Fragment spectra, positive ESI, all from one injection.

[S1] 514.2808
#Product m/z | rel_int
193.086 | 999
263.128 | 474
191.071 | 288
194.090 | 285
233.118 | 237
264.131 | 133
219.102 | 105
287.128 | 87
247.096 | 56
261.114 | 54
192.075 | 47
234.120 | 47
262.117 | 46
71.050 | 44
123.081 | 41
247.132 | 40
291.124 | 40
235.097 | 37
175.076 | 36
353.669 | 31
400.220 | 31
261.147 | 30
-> Best ion formula, uncertain: C29H40NO7+. This ion alone may not settle the call. (p = 0.63). Eluted at 5.8 min.
Fragment ions: 287.128 C17H19O4+ | 263.128 C15H19O4+ | 261.114 C15H17O4+ | 247.132 C15H19O3+ | 247.096 C14H15O4+ | 233.118 C14H17O3+ | 219.102 C13H15O3+ | 193.086 C11H13O3+ | 191.071 C11H11O3+ | 71.050 C4H7O+

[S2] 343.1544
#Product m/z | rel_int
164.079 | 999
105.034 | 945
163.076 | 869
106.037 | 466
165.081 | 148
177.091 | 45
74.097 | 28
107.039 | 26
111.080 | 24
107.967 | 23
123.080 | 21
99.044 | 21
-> Tentatively Di(propylene glycol) dibenzoate, CC(COCC(C)OC(=O)c1ccccc1)OC(=O)c1ccccc1 (C20H22O5, [M+H]+). Likely class: Benzene and substituted derivatives. (p = 0.58). Eluted at 6.0 min.
Fragment ions: 177.091 C11H13O2+ | 163.076 C10H11O2+ | 105.034 C7H5O+
Chance of each structure for C20H22O5 [M+H]+: Di(propylene glycol) dibenzoate, CC(COCC(C)OC(=O)c1ccccc1)OC(=O)c1ccccc1 (0.58) | 2-(2-benzoyloxypropoxy)propyl benzoate, CC(COC(=O)c1ccccc1)OCC(C)OC(=O)c1ccccc1 (0.11) | 3-(3-benzoyloxypropoxy)propyl benzoate, O=C(OCCCOCCCOC(=O)c1ccccc1)c1ccccc1 (0.10) | 2-(1-benzoyloxypropan-2-yloxy)propyl benzoate, CC(COC(=O)c1ccccc1)OC(C)COC(=O)c1ccccc1 (0.09) | other (0.12)

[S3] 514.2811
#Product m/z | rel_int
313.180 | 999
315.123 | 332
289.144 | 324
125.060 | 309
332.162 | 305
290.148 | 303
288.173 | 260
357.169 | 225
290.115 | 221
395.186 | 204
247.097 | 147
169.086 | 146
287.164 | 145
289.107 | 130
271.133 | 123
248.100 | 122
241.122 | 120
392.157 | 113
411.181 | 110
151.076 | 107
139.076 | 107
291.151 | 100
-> Best ion formula, uncertain: C29H40NO7+. This ion alone may not settle the call. (p = 0.55). Eluted at 5.8 min.
Fragment ions: 411.181 C24H27O6+ | 395.186 C24H27O5+ | 315.123 C18H19O5+ | 313.180 C20H25O3+ | 290.115 C16H18O5+• | 289.144 C17H21O4+ | 289.107 C16H17O5+ | 288.173 C18H24O3+• | 271.133 C17H19O3+ | 247.097 C14H15O4+ | 241.122 C16H17O2+ | 169.086 C9H13O3+ | 151.076 C9H11O2+ | 139.076 C8H11O2+ | 125.060 C7H9O2+

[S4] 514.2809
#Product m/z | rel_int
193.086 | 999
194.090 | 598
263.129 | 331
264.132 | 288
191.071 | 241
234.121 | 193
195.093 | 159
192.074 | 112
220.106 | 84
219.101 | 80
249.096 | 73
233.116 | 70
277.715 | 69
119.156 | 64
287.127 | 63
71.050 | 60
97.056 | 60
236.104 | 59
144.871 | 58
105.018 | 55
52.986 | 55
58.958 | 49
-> Best ion formula, uncertain: C29H40NO7+. This ion alone may not settle the call. (p = 0.52). Eluted at 5.8 min.
Fragment ions: 263.129 C15H19O4+ | 219.101 C13H15O3+ | 193.086 C11H13O3+ | 191.071 C11H11O3+ | 105.018 C3H5O4+ | 71.050 C4H7O+

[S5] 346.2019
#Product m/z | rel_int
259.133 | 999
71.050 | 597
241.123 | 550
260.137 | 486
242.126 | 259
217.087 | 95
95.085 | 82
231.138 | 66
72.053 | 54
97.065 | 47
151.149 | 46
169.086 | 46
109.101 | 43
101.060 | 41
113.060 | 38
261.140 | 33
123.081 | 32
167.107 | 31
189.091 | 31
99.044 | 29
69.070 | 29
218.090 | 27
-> Best ion formula, uncertain: C20H28NO4+. (p = 0.62). Eluted at 5.7 min.
Fragment ions: 259.133 C16H19O3+ (loss of C4H9NO) | 241.123 C16H17O2+ | 231.138 C15H19O2+ | 217.087 C13H13O3+ | 169.086 C9H13O3+ | 151.149 C11H19+ | 109.101 C8H13+ | 101.060 C5H9O2+ | 97.065 C6H9O+ | 95.085 C7H11+ | 71.050 C4H7O+
Chance of each structure for C20H24O4 [M+NH4]+: (4-butanoyloxy-2,3-dimethylnaphthalen-1-yl) butanoate, CCCC(=O)Oc1c(C)c(C)c(OC(=O)CCC)c2ccccc12 (0.07) | Cc1c(C)c(OC(=O)C(C)C)c2ccccc2c1OC(=O)C(C)C (0.06) | CCc1cc(OC(=O)C(C)C)c2ccccc2c1OC(=O)C(C)C (0.03) | other (0.84)

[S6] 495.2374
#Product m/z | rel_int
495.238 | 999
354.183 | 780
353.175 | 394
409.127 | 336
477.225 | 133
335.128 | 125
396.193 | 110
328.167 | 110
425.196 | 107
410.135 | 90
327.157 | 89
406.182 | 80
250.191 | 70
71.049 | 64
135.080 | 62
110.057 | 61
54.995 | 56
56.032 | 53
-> Small ions: 135.080 C9H11O+, 71.049 C4H7O+. Ranked ion formulas (unconfirmed): C28H32N4NaO3+ (score 0.12, explains 78%). Eluted at 5.9 min.

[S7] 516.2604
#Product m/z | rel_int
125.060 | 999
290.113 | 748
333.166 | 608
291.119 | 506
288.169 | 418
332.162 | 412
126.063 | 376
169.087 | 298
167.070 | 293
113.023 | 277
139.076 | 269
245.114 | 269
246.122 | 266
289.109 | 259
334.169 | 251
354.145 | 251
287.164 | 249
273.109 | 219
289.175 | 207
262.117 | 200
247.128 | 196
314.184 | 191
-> Small ions: 169.087 C9H13O3+, 139.076 C8H11O2+, 125.060 C7H9O2+, 113.023 C5H5O3+. Eluted at 5.9 min.

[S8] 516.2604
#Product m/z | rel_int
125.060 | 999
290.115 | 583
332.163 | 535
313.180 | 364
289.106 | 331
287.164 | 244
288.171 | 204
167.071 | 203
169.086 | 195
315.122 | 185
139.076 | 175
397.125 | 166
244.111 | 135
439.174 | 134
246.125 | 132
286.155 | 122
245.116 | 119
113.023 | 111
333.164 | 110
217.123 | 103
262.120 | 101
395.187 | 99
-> Small ions: 169.086 C9H13O3+, 167.071 C9H11O3+, 139.076 C8H11O2+, 125.060 C7H9O2+, 113.023 C5H5O3+. Eluted at 5.9 min.

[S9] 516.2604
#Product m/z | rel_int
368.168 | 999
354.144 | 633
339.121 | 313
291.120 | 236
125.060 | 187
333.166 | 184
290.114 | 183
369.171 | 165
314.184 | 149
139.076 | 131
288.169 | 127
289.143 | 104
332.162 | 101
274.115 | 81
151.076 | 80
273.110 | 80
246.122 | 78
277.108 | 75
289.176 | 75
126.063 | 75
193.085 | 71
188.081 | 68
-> Small ions: 151.076 C9H11O2+, 125.060 C7H9O2+. Eluted at 5.9 min.

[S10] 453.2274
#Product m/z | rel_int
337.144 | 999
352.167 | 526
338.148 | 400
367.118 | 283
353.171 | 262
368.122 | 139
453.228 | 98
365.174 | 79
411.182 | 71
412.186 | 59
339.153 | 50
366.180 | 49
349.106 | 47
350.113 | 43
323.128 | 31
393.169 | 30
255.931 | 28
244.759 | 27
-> Likely formula C27H32O6 ([M+H]+, ion C27H33O6+). (p = 0.89). Eluted at 5.8 min.
Fragment ions: 453.228 C27H33O6+ (precursor) | 411.182 C24H27O6+ (loss of C3H6) | 367.118 C21H19O6+ (loss of C6H14) | 352.167 C22H24O4+• | 337.144 C21H21O4+

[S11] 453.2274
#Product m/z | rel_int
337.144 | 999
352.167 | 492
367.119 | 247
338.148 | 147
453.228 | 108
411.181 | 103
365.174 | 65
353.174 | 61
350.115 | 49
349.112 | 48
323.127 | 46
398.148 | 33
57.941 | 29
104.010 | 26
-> Likely formula C27H32O6 ([M+H]+, ion C27H33O6+). (p = 0.89). Eluted at 5.8 min.
Fragment ions: 453.228 C27H33O6+ (precursor) | 411.181 C24H27O6+ (loss of C3H6) | 367.119 C21H19O6+ (loss of C6H14) | 352.167 C22H24O4+• | 337.144 C21H21O4+

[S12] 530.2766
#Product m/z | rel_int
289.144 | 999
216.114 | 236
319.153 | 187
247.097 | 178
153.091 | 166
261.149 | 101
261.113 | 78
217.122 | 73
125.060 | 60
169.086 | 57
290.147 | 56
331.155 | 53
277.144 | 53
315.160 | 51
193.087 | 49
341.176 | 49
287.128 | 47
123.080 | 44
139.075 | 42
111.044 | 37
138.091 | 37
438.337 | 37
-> Small ions: 169.086 C9H13O3+, 153.091 C9H13O2+, 125.060 C7H9O2+. Eluted at 5.9 min.

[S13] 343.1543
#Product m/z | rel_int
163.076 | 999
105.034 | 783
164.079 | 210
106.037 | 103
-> Tentatively Di(propylene glycol) dibenzoate, CC(COCC(C)OC(=O)c1ccccc1)OC(=O)c1ccccc1 (C20H22O5, [M+H]+). (p = 0.61). Eluted at 5.9 min.
Fragment ions: 163.076 C10H11O2+ | 105.034 C7H5O+
Chance of each structure for C20H22O5 [M+H]+: Di(propylene glycol) dibenzoate, CC(COCC(C)OC(=O)c1ccccc1)OC(=O)c1ccccc1 (0.61) | 2-(2-benzoyloxypropoxy)propyl benzoate, CC(COC(=O)c1ccccc1)OCC(C)OC(=O)c1ccccc1 (0.11) | 3-(3-benzoyloxypropoxy)propyl benzoate, O=C(OCCCOCCCOC(=O)c1ccccc1)c1ccccc1 (0.10) | 2-(1-benzoyloxypropan-2-yloxy)propyl benzoate, CC(COC(=O)c1ccccc1)OC(C)COC(=O)c1ccccc1 (0.09) | other (0.09)

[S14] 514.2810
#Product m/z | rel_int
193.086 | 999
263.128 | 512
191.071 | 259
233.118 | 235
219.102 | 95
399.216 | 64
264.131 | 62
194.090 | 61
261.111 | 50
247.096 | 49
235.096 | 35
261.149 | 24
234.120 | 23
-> Best ion formula, uncertain: C29H40NO7+. This ion alone may not settle the call. (p = 0.66). Eluted at 5.8 min.
Fragment ions: 399.216 C24H31O5+ | 263.128 C15H19O4+ | 247.096 C14H15O4+ | 233.118 C14H17O3+ | 219.102 C13H15O3+ | 193.086 C11H13O3+ | 191.071 C11H11O3+

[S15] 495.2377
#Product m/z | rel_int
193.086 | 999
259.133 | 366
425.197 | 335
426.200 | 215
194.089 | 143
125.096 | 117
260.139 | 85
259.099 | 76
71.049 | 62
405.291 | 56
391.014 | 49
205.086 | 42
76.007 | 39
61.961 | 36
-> Small ions: 125.096 C8H13O+, 71.049 C4H7O+. Eluted at 5.8 min.

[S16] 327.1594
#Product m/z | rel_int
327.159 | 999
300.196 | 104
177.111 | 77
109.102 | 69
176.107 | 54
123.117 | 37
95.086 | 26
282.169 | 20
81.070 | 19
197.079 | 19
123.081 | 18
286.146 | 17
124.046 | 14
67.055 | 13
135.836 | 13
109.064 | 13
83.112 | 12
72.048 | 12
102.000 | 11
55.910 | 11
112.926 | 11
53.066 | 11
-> Best ion formula, uncertain: C20H23O4+. A better scan would help confirm this. Eluted at 5.9 min.

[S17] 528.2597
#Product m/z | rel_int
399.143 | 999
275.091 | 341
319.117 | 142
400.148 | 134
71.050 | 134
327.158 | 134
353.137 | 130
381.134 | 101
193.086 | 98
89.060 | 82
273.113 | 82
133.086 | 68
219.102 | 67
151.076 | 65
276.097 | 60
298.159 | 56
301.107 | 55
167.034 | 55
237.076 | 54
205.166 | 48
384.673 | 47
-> Composition C29H38NO8+; not identified further. A better scan would help confirm this. Eluted at 5.8 min.

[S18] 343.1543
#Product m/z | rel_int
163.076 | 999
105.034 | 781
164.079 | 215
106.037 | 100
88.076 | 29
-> Tentatively Di(propylene glycol) dibenzoate, CC(COCC(C)OC(=O)c1ccccc1)OC(=O)c1ccccc1 (C20H22O5, [M+H]+). Likely class: Benzene and substituted derivatives. (p = 0.61). Eluted at 5.8 min.
Fragment ions: 163.076 C10H11O2+ | 105.034 C7H5O+
Chance of each structure for C20H22O5 [M+H]+: Di(propylene glycol) dibenzoate, CC(COCC(C)OC(=O)c1ccccc1)OC(=O)c1ccccc1 (0.61) | 2-(2-benzoyloxypropoxy)propyl benzoate, CC(COC(=O)c1ccccc1)OCC(C)OC(=O)c1ccccc1 (0.11) | 3-(3-benzoyloxypropoxy)propyl benzoate, O=C(OCCCOCCCOC(=O)c1ccccc1)c1ccccc1 (0.10) | 2-(1-benzoyloxypropan-2-yloxy)propyl benzoate, CC(COC(=O)c1ccccc1)OC(C)COC(=O)c1ccccc1 (0.09) | other (0.09)

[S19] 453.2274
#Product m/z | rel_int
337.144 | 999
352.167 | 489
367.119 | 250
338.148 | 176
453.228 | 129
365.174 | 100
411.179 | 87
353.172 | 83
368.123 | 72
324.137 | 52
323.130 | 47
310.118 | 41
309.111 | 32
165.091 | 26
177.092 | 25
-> Likely formula C27H32O6 ([M+H]+, ion C27H33O6+). (p = 0.89). Eluted at 5.9 min.
Fragment ions: 453.228 C27H33O6+ (precursor) | 367.119 C21H19O6+ (loss of C6H14) | 352.167 C22H24O4+• | 337.144 C21H21O4+

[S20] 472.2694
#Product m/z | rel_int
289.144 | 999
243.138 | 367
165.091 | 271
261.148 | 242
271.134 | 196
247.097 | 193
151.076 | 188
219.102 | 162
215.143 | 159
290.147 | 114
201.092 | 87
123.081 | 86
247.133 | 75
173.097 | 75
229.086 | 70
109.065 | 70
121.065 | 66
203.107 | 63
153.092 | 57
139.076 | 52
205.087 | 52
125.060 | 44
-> Likely formula C27H34O6 ([M+NH4]+, ion C27H38NO6+). (p = 0.88). Eluted at 5.9 min.
Fragment ions: 289.144 C17H21O4+ | 271.134 C17H19O3+ | 261.148 C16H21O3+ | 247.133 C15H19O3+ | 247.097 C14H15O4+ | 243.138 C16H19O2+ | 229.086 C14H13O3+ | 219.102 C13H15O3+ | 215.143 C15H19O+ | 205.087 C12H13O3+ | 203.107 C13H15O2+ | 201.092 C13H13O2+ | 173.097 C12H13O+ | 165.091 C10H13O2+ | 153.092 C9H13O2+ | 151.076 C9H11O2+ | 139.076 C8H11O2+ | 125.060 C7H9O2+ | 121.065 C8H9O+ | 109.065 C7H9O+

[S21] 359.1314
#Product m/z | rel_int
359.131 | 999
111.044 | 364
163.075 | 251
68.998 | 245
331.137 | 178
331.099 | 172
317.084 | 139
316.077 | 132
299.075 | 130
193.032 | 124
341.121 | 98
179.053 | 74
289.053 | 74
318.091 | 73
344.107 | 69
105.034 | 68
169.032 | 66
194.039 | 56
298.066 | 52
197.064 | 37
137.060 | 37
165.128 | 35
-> Best ion formula, uncertain: C20H23O4S+. (p = 0.64). Eluted at 5.9 min.
Fragment ions: 359.131 C20H23O4S+ (precursor) | 341.121 C20H21O3S+ (loss of H2O) | 331.137 C19H23O3S+ (loss of CO) | 316.077 C17H16O4S+• | 299.075 C17H15O3S+ (loss of C3H8O) | 298.066 C17H14O3S+• | 289.053 C15H13O4S+ (loss of C5H10) | 197.064 C10H13O2S+ | 194.039 C10H10O2S+• | 193.032 C10H9O2S+ | 179.053 C10H11OS+ | 169.032 C8H9O2S+ | 165.128 C11H17O+ | 163.075 C10H11O2+ | 137.060 C8H9O2+ | 111.044 C6H7O2+ | 105.034 C7H5O+ | 68.998 C3HO2+

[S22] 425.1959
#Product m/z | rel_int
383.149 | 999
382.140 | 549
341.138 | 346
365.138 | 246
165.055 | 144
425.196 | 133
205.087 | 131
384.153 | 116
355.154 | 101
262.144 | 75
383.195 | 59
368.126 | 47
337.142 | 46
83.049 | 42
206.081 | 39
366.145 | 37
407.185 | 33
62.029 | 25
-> Best ion formula, uncertain: C25H29O6+. Eluted at 5.8 min.

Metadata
Species: Homo sapiens
Acquired on: Q Exactive
Preparation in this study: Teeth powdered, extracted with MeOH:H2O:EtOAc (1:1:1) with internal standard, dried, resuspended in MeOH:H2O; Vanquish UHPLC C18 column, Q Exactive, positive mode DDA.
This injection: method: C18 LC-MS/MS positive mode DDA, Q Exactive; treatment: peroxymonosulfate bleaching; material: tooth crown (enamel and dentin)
Project: phase 3 300 human teeth samples
Keywords: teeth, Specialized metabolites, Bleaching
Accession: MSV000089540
